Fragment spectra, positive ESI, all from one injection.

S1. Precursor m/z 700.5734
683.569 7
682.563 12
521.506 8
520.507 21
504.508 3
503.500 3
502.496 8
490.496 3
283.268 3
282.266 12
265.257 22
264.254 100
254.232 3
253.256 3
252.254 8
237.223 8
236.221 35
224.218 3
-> Ion formula probably C40H78NO8+. Much of the strong signal is not assigned to this ion. RT 574 s.

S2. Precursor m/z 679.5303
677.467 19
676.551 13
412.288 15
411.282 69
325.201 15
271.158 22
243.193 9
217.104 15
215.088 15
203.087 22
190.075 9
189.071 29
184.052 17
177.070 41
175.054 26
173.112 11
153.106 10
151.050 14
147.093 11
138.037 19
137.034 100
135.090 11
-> No confident match or formula. RT 583 s.

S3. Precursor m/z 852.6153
852.615 7 C48H87NO9P+ precursor
850.706 7
850.585 5
849.718 6
849.596 7
708.477 6
669.608 10
668.606 49
667.602 100 C45H79O3+
666.590 5
665.589 13
576.214 5
575.215 7
429.315 4
428.312 10 C20H47NO6P+
415.314 5
184.054 24
169.174 5
155.158 5
127.121 6
113.101 4
85.068 8
-> Ion formula probably C48H87NO9P+. RT 588 s.

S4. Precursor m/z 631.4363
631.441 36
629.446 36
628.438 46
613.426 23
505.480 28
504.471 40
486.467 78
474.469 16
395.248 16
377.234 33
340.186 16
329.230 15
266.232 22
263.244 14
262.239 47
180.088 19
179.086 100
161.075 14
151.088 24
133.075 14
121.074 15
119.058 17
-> Losses from the precursor: H2O to 613.426. RT 508 s.

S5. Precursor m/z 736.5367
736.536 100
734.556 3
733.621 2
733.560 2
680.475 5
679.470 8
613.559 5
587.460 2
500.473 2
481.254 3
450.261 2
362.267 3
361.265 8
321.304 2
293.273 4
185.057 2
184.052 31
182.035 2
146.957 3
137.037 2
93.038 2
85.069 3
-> Ion formula probably C40H75NNaO9+. Another ion of the same compound would help confirm this. RT 544 s.

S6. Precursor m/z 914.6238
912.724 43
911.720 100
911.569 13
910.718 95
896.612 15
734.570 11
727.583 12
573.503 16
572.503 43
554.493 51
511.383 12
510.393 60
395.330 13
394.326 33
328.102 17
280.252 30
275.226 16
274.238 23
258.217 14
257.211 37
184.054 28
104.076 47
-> Losses from the precursor: H2O to 896.612. RT 527 s.

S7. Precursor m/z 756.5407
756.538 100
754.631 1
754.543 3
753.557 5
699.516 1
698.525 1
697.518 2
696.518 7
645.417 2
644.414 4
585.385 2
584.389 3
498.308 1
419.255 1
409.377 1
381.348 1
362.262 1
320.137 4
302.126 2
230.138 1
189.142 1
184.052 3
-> Losses from the precursor: C2H4O2 to 696.518. RT 620 s.

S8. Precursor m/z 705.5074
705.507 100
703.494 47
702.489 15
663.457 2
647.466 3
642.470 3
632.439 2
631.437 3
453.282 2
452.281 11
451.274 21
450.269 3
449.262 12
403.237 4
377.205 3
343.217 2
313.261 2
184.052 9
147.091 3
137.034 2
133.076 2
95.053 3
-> Small ions: 137.034 C6H5N2O2+, 133.076 C8H9N2+. RT 568 s.

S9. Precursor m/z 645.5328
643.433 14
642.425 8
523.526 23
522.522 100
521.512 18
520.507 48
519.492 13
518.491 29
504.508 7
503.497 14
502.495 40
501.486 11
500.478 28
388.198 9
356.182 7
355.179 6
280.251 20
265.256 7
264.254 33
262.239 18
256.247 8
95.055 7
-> Ranked ion formulas (unconfirmed): C38H69N4O4+ (score 0.18, explains 47%). RT 504 s.

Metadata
Source: Lobophytum sp.
Acquired on: maXis
Study design: Extracts of soft corals of the genus Lobophytum collected at Sabang Island were profiled by LC-MS/MS for diterpenes (cembranoids) and analysed by molecular networking.
Material: soft coral extract
Dataset: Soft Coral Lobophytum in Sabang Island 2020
Tags: Soft Coral, Diterpene, Cembranoids
Repository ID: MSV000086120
